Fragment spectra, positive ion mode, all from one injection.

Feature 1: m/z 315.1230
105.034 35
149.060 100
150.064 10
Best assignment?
Likely Diethylene glycol dibenzoate, O=C(OCCOCCOC(=O)c1ccccc1)c1ccccc1 or a close isomer (C18H18O5, [M+H]+). Estimated probability 0.89. It comes off at 36 s.
Chance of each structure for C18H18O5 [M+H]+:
- Diethylene glycol dibenzoate, O=C(OCCOCCOC(=O)c1ccccc1)c1ccccc1, p=42%
- something else, p=58%
Assigned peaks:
- 105.034: C7H5O+
- 149.060: C9H9O2+ (C9H10O3 lost)

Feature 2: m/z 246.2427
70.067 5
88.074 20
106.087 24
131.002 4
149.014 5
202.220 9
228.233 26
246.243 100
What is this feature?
Composition C14H32NO2+; not identified further. This scan alone may not settle the call. Estimated probability 0.98. It comes off at 303 s.
Chance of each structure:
- 2-[decyl(2-hydroxyethyl)amino]ethanol, CCCCCCCCCCN(CCO)CCO as [M+H]+, p=39%
- Myristic acid, CCCCCCCCCCCCCC(=O)O as [M+NH4]+, p=11%
- something else, p=50%
Assigned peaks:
- 106.087: C4H12NO2+ (C10H20 lost)
- 228.233: C14H30NO+ (H2O lost)
- 246.243: C14H32NO2+ precursor

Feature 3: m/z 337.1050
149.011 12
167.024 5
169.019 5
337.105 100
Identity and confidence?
Composition C18H18NaO5+; not identified further. This ion alone may not settle the call. It comes off at 129 s.

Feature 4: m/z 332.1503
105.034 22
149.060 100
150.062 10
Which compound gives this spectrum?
Likely Diethylene glycol dibenzoate, O=C(OCCOCCOC(=O)c1ccccc1)c1ccccc1 or a close isomer (C18H18O5, [M+NH4]+). Estimated probability 0.89. It comes off at 305 s.
Chance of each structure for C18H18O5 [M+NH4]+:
- Diethylene glycol dibenzoate, O=C(OCCOCCOC(=O)c1ccccc1)c1ccccc1, p=49%
- something else, p=51%
Assigned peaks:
- 105.034: C7H5O+
- 149.060: C9H9O2+ (C9H13NO3 lost)

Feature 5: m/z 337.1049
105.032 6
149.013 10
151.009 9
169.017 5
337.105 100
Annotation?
Composition C18H18NaO5+; not identified further. This ion alone may not settle the call. It comes off at 98 s.

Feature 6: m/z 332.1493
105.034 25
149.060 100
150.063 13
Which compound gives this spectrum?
Likely Diethylene glycol dibenzoate, O=C(OCCOCCOC(=O)c1ccccc1)c1ccccc1 or a close isomer (C18H18O5, [M+NH4]+). Estimated probability 0.89. It comes off at 272 s.
Chance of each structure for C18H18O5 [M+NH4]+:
- Diethylene glycol dibenzoate, O=C(OCCOCCOC(=O)c1ccccc1)c1ccccc1, p=49%
- something else, p=51%
Assigned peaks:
- 105.034: C7H5O+
- 149.060: C9H9O2+ (C9H13NO3 lost)

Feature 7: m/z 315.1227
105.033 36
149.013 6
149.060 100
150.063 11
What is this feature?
Likely Diethylene glycol dibenzoate, O=C(OCCOCCOC(=O)c1ccccc1)c1ccccc1 or a close isomer (C18H18O5, [M+H]+). Estimated probability 0.89. It comes off at 289 s.
Chance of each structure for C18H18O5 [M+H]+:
- Diethylene glycol dibenzoate, O=C(OCCOCCOC(=O)c1ccccc1)c1ccccc1, p=42%
- something else, p=58%
Assigned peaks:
- 105.033: C7H5O+
- 149.060: C9H9O2+ (C9H10O3 lost)

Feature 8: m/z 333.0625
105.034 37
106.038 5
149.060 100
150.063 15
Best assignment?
[M+Na]+ of C12H14N4O4S, probably Sulfadimethoxine, COc1cc(NS(=O)(=O)c2ccc(N)cc2)nc(OC)n1. This ion alone may not settle the call. Estimated probability 0.74. It comes off at 264 s.
Assigned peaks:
- 105.034: C7H5O+
- 149.060: C9H9O2+ (C3H5N4NaO2S lost)

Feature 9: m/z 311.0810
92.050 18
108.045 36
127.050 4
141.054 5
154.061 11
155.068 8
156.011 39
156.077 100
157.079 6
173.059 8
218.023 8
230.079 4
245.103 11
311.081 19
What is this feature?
[M+H]+ of C12H14N4O4S, probably Sulfadimethoxine, COc1cc(NS(=O)(=O)c2ccc(N)cc2)nc(OC)n1. Estimated probability 0.79. It comes off at 262 s.
Chance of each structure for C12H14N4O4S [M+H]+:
- Sulfadimethoxine, COc1cc(NS(=O)(=O)c2ccc(N)cc2)nc(OC)n1, p=79%
- sulphamoprine, COc1cc(OC)nc(NS(=O)(=O)c2ccc(N)cc2)n1, p=9%
- Sulfadoxine, COc1ncnc(NS(=O)(=O)c2ccc(N)cc2)c1OC, p=5%
- something else, p=7%
Assigned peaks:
- 92.050: C6H6N+ (piece *c1ccc(N)cc1)
- 108.045: C6H6NO+
- 154.061: C6H8N3O2+ (piece *Nc1cc(OC)nc(OC)n1)
- 156.011: C6H6NO2S+ (piece *S(=O)(=O)c1ccc(N)cc1)
- 156.077: C6H10N3O2+ (piece *Nc1cc(OC)nc(OC)n1)
- 218.023: C6H8N3O4S+ (piece *S(=O)(=O)Nc1cc(OC)nc(OC)n1)
- 245.103: C12H13N4O2+ (H2O2S lost)
- 311.081: C12H15N4O4S+ precursor

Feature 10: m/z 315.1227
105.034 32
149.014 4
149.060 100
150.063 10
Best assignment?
Likely Diethylene glycol dibenzoate, O=C(OCCOCCOC(=O)c1ccccc1)c1ccccc1 or a close isomer (C18H18O5, [M+H]+). Estimated probability 0.89. It comes off at 164 s.
Chance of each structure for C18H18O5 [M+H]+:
- Diethylene glycol dibenzoate, O=C(OCCOCCOC(=O)c1ccccc1)c1ccccc1, p=42%
- something else, p=58%
Assigned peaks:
- 105.034: C7H5O+
- 149.060: C9H9O2+ (C9H10O3 lost)

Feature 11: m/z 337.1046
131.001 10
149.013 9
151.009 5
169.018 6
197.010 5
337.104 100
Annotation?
Composition C18H18NaO5+; not identified further. This ion alone may not settle the call. It comes off at 354 s.

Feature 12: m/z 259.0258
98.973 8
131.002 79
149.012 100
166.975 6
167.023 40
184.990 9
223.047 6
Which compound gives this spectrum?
Reads as metal adduct ion. Estimated probability 0.82. It comes off at 301 s.

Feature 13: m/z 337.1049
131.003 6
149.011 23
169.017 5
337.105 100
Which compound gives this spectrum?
Ion formula probably C18H18NaO5+. This ion alone may not settle the call. It comes off at 162 s.

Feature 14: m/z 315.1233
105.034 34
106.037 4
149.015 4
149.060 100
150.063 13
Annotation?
Likely Diethylene glycol dibenzoate, O=C(OCCOCCOC(=O)c1ccccc1)c1ccccc1 or a close isomer (C18H18O5, [M+H]+). Estimated probability 0.89. It comes off at 99 s.
Chance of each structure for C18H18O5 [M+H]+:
- Diethylene glycol dibenzoate, O=C(OCCOCCOC(=O)c1ccccc1)c1ccccc1, p=42%
- something else, p=58%
Assigned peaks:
- 105.034: C7H5O+
- 149.060: C9H9O2+ (C9H10O3 lost)

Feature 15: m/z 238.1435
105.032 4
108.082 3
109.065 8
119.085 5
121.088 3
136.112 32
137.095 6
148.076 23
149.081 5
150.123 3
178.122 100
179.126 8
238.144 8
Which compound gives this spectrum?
Likely formula C13H19NO3 ([M+H]+, ion C13H20NO3+). Estimated probability 0.85. It comes off at 325 s.
Assigned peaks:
- 109.065: C7H9O+ (C6H11NO2 lost)
- 119.085: C9H11+ (C4H9NO3 lost)
- 136.112: C9H14N+ (C4H6O3 lost)
- 137.095: C9H13O+ (C4H7NO2 lost)
- 148.076: C9H10NO+ (C4H10O2 lost)
- 178.122: C11H16NO+ (C2H4O2 lost)
- 238.144: C13H20NO3+ precursor

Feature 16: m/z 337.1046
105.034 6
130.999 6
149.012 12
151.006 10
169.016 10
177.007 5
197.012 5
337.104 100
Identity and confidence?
Composition C18H18NaO5+; not identified further. This ion alone may not settle the call. It comes off at 195 s.

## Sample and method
Source given for the study: food metagenome
Mass spectrometer: maXis
This injection: material: rum (40%alc/vol); beverage category: sugarcane; method: C18 RP-UHPLC, positive mode, Bruker maXis Impact; extract: ethanol extraction
Project: GFOP beverage
